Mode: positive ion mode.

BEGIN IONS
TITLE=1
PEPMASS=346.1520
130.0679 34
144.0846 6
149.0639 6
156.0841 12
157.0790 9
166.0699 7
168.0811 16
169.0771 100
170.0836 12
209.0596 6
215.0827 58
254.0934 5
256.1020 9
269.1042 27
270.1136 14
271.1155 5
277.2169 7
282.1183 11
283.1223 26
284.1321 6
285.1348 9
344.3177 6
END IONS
Best ion formula, uncertain: C21H20N3O2+. It comes off at 4.4 min.
Fragment ions: 283.1223 C20H15N2+ (loss of CH5NO2); 270.1136 C19H14N2+•; 254.0934 C14H12N3O2+ (loss of C7H8); 215.0827 C12H11N2O2+; 209.0596 C14H9O2+; 170.0836 C11H10N2+•; 169.0771 C11H9N2+; 168.0811 C12H10N+
Possible structures for C21H19N3O2 [M+H]+ (probability): O=C(O)C1Cc2c([nH]c3ccccc23)C(Cc2c[nH]c3ccccc23)N1 (35%); O=C(O)C1Cc2c([nH]c3ccccc23)C(Cc2cc3ccccc3[nH]2)N1 (7%); Cc1cccc(NC(=O)CC2Nc3cccc4cccc(c34)NC2=O)c1 (4%); something else (54%)

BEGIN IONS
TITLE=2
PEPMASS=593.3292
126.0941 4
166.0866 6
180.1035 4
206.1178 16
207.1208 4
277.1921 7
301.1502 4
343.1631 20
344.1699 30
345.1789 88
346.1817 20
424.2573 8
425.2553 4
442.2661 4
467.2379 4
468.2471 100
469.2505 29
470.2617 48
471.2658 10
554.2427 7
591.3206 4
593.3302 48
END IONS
[M+H]+ of C33H44N4O6; best candidate, uncertain: Urobilinogen, CCC1=C(C)C(Cc2[nH]c(Cc3[nH]c(CC4NC(=O)C(C)=C4CC)c(C)c3CCC(=O)O)c(CCC(=O)O)c2C)NC1=O. Likely class: Tetrapyrroles and derivatives. It comes off at 4.4 min.
Fragment ions: 593.3302 C33H45N4O6+ (precursor); 468.2471 C26H34N3O5+; 344.1699 C14H24N4O6+•; 277.1921 C16H25N2O2+; 206.1178 C12H16NO2+; 180.1035 C10H14NO2+; 166.0866 C9H12NO2+
Possible structures for C33H44N4O6 [M+H]+ (probability): Urobilinogen, CCC1=C(C)C(Cc2[nH]c(Cc3[nH]c(CC4NC(=O)C(C)=C4CC)c(C)c3CCC(=O)O)c(CCC(=O)O)c2C)NC1=O (57%); CCC=C(C)C(Cc1[nH]c(C=C2N=C(CC3NC(=O)C(C)=C3CC)C(C)=C2CCC(=O)O)c(CCC(=O)O)c1C)NC=O (4%); CCC1=C(C)C(Cc2[nH]c(Cc3[nH]c(CC4NC(=O)C(CC)=C4C)c(C)c3CCC(=O)O)c(CCC(=O)O)c2C)NC1=O (4%); something else (35%)

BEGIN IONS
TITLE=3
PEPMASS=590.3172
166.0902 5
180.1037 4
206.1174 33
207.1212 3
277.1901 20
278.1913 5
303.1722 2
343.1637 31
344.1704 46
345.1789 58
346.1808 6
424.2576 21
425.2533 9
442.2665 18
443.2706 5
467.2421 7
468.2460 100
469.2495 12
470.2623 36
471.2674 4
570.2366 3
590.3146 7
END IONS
Best ion formula, uncertain: C30H50NNaO7P+. This spectrum alone may not be enough to confirm it. It comes off at 4.4 min.
Fragment ions: 468.2460 C22H40NNaO6P+; 424.2576 C21H40NNaO4P+; 343.1637 C15H29NaO5P+; 206.1174 C12H16NO2+

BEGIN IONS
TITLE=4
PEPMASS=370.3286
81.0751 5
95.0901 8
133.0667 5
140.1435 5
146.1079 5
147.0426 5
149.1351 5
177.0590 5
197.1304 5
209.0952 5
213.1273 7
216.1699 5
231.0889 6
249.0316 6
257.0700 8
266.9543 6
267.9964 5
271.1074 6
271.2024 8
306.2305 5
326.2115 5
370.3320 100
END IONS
Best ion formula, uncertain: C22H44NO3+. A better scan would help confirm this. It comes off at 4.4 min.

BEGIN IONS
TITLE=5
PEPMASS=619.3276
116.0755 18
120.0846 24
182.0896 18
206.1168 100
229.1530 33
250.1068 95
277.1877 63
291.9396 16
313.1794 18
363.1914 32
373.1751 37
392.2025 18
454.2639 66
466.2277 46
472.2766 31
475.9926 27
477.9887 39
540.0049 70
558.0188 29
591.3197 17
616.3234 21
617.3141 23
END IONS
Best ion formula, uncertain: C31H47N4O9+. A better scan would help confirm this. It comes off at 4.4 min.
Fragment ions: 591.3197 C30H45N3O9+•; 392.2025 C16H30N3O8+; 363.1914 C19H27N2O5+; 313.1794 C20H25O3+; 277.1877 C11H25N4O4+; 250.1068 C13H16NO4+

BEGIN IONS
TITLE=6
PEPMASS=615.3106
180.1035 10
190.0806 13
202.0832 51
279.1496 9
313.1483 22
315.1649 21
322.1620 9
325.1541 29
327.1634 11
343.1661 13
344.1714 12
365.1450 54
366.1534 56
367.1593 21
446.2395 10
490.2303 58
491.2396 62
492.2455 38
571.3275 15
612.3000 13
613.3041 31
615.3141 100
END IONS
[M+Na]+ of C33H44N4O6; best candidate, uncertain: Urobilinogen, CCC1=C(C)C(Cc2[nH]c(Cc3[nH]c(CC4NC(=O)C(C)=C4CC)c(C)c3CCC(=O)O)c(CCC(=O)O)c2C)NC1=O. Likely class: Tetrapyrroles and derivatives. It comes off at 4.5 min.
Fragment ions: 615.3141 C33H44N4NaO6+ (precursor); 571.3275 C32H44N4NaO4+ (loss of CO2); 492.2455 C26H35N3NaO5+; 491.2396 C28H36NaO6+; 490.2303 C26H33N3NaO5+; 313.1483 C11H22N4NaO5+; 279.1496 C18H19N2O+; 190.0806 C4H13N3NaO4+; 180.1035 C10H14NO2+
Possible structures for C33H44N4O6 [M+Na]+ (probability): Urobilinogen, CCC1=C(C)C(Cc2[nH]c(Cc3[nH]c(CC4NC(=O)C(C)=C4CC)c(C)c3CCC(=O)O)c(CCC(=O)O)c2C)NC1=O (60%); CCC1=C(C)C(Cc2[nH]c(Cc3[nH]c(CC4NC(=O)C(CC)=C4C)c(C)c3CCC(=O)O)c(CCC(=O)O)c2C)NC1=O (5%); something else (35%)

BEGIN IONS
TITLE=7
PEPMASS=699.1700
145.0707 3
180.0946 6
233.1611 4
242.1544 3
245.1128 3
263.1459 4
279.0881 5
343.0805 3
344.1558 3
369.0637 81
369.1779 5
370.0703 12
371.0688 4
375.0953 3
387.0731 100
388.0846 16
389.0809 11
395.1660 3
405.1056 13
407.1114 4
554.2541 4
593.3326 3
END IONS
Best ion formula, uncertain: C30H35O19+. A better scan would help confirm this. It comes off at 4.5 min.
Fragment ions: 405.1056 C16H21O12+; 387.0731 C19H15O9+; 370.0703 C19H14O8+•; 369.0637 C19H13O8+; 279.0881 C14H15O6+

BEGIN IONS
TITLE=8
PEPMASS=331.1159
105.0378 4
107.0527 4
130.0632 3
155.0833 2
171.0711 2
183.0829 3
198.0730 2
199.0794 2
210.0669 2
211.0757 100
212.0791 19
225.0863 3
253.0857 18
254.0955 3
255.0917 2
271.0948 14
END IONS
Best ion formula, uncertain: C18H19O6+. Another ion of the same compound would help confirm this. It comes off at 4.5 min.
Fragment ions: 253.0857 C16H13O3+ (loss of C2H6O3); 211.0757 C14H11O2+

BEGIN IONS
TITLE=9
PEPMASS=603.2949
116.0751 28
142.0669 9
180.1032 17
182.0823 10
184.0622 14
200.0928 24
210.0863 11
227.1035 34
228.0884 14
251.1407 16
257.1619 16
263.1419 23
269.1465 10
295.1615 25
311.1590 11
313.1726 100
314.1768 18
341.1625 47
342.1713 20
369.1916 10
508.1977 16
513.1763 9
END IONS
C30H43N4O9+; most likely C30H42N4O9 as [M+H]+. No structure assigned. A better scan would help confirm this. It comes off at 4.5 min.
Fragment ions: 342.1713 C20H24NO4+; 295.1615 C10H23N4O6+; 269.1465 C8H21N4O6+; 257.1619 C11H21N4O3+; 251.1407 C13H19N2O3+; 228.0884 C10H14NO5+; 227.1035 C10H15N2O4+; 210.0863 C9H12N3O3+; 200.0928 C9H14NO4+; 184.0622 C11H8N2O+•; 182.0823 C9H12NO3+; 180.1032 C10H14NO2+

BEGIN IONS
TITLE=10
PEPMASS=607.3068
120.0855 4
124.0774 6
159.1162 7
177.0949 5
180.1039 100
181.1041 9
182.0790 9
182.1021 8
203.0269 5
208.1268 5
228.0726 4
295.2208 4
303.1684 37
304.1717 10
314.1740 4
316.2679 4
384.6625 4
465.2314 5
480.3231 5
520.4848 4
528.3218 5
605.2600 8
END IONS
Best ion formula, uncertain: C33H43N4O7+. A better scan would help confirm this. Much of the strong signal is not assigned to this ion. It comes off at 4.6 min.

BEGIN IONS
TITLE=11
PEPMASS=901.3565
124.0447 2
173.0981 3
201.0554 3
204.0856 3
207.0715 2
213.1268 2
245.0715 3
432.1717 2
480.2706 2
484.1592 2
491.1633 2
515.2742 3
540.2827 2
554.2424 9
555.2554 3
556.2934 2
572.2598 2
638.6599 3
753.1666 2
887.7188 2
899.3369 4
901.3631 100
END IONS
Best ion formula, uncertain: C48H54N4NaO12+. Another ion of the same compound would help confirm this. It comes off at 4.6 min.
Fragment ions: 901.3631 C48H54N4NaO12+ (precursor); 201.0554 C12H9O3+

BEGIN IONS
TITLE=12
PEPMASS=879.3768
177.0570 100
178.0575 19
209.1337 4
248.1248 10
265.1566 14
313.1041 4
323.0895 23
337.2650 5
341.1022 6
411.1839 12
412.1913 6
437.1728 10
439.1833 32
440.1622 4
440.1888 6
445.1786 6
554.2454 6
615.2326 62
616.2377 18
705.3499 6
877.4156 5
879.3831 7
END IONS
Best ion formula, uncertain: C48H55N4O12+. It comes off at 4.6 min.
Fragment ions: 879.3831 C48H55N4O12+ (precursor); 554.2454 C36H32N3O3+; 337.2650 C23H33N2+; 265.1566 C14H21N2O3+; 248.1248 C9H18N3O5+; 209.1337 C16H17+; 177.0570 C13H7N+•

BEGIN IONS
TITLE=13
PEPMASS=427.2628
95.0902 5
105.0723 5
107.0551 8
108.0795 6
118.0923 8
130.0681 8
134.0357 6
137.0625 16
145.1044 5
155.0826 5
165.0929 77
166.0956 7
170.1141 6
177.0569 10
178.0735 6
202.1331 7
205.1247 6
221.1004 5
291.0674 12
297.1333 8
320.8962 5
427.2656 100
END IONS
Best ion formula, uncertain: C21H40NaO7+. Another ion of the same compound would help confirm this. Much of the strong signal is not assigned to this ion. It comes off at 4.6 min.

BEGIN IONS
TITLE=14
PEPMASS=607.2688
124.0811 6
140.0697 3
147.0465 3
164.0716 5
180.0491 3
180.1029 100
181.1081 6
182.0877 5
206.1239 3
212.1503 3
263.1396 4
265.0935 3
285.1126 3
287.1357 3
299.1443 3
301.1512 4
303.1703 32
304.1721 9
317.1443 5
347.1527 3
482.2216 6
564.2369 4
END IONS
Best ion formula, uncertain: C30H40N4NaO8+. Another ion of the same compound would help confirm this. It comes off at 4.7 min.
Fragment ions: 564.2369 C28H35N3NaO8+ (loss of C2H5N); 482.2216 C27H32NO7+; 180.1029 C10H14NO2+; 164.0716 C9H10NO2+

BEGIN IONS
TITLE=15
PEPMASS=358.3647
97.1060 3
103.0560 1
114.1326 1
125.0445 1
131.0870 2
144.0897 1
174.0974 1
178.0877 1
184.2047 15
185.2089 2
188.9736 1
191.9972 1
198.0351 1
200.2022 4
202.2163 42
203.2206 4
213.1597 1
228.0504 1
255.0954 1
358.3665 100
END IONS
Best ion formula, uncertain: C22H48NO2+. A better scan would help confirm this. It comes off at 4.7 min.
Fragment ions: 358.3665 C22H48NO2+ (precursor); 202.2163 C12H28NO+; 200.2022 C12H26NO+

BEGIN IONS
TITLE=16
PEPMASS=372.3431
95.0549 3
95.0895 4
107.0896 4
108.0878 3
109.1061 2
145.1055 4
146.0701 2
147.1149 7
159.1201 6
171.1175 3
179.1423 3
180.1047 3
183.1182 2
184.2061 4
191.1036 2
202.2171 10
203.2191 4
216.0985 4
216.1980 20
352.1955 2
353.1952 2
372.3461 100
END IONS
Best ion formula, uncertain: C22H46NO3+. A better scan would help confirm this. It comes off at 4.8 min.

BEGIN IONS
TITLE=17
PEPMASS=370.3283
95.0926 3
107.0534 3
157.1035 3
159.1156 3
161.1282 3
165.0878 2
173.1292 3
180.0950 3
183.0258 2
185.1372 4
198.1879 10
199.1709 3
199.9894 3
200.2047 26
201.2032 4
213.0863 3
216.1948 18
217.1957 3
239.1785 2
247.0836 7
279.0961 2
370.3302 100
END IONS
Best ion formula, uncertain: C22H44NO3+. A better scan would help confirm this. It comes off at 4.9 min.

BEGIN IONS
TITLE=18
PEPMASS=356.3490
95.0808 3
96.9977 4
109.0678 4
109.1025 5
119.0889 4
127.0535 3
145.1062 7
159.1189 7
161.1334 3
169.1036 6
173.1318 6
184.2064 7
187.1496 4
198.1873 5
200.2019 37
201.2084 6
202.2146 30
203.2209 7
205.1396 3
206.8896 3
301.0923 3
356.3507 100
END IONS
Best ion formula, uncertain: C22H46NO2+. A better scan would help confirm this. It comes off at 4.9 min.

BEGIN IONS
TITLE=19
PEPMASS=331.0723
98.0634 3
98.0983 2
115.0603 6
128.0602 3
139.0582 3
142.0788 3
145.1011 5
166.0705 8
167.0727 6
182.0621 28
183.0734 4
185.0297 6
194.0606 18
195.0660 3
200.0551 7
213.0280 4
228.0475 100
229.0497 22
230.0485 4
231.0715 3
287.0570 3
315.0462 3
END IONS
Best ion formula, uncertain: C16H15N2O4S+. It comes off at 4.9 min.
Fragment ions: 228.0475 C13H10NOS+; 194.0606 C13H8NO+

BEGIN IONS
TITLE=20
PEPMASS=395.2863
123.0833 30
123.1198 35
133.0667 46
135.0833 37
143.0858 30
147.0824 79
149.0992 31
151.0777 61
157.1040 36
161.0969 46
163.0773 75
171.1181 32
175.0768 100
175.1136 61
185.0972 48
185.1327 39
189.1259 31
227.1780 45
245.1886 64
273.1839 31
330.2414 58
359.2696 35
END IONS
Losses from the precursor: 2 H2O to 359.2696. Low-mass fragments fit 171.1181 C13H15+, 143.0858 C11H11+. Formula: undetermined. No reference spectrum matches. It comes off at 5.0 min.

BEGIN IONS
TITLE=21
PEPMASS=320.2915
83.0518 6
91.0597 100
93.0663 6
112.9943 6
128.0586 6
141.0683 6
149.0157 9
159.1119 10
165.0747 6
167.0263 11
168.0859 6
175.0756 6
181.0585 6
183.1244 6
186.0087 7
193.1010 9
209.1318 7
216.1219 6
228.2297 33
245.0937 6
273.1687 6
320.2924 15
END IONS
Best ion formula, uncertain: C21H38NO+. A better scan would help confirm this. Much of the strong signal is not assigned to this ion. It comes off at 5.1 min.

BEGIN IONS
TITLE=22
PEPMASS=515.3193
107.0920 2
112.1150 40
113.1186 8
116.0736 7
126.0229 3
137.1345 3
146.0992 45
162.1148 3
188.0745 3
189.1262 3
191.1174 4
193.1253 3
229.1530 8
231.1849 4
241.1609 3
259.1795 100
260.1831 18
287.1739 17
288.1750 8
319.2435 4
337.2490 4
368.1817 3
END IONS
C28H43N4O5+; most likely C28H42N4O5 as [M+H]+. No structure assigned. It comes off at 5.1 min.
Fragment ions: 337.2490 C19H33N2O3+; 319.2435 C24H31+; 259.1795 C16H23N2O+; 231.1849 C15H23N2+

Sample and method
Sample origin: Mus musculus
Instrument: maXis 4G
Extract: methanol-water (7:3)
Treatment: vehicle
Time: time point 2
Material: feces
Data set: Bile acids gavage experiment
Tags: bile acids, mice
